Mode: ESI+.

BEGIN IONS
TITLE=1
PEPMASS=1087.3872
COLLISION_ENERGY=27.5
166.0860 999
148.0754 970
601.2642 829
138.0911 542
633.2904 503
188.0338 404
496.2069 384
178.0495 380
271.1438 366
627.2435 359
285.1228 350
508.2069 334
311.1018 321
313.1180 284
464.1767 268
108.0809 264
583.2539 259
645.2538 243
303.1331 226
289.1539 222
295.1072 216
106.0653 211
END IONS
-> Small ions: 108.0809 C7H10N+, 106.0653 C7H8N+.

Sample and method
Species named by the depositors: Carica papaya
Acquired on: Q Exactive
Study: Reference metabolome of Carica papaya, several tissues, redundant spectra removed
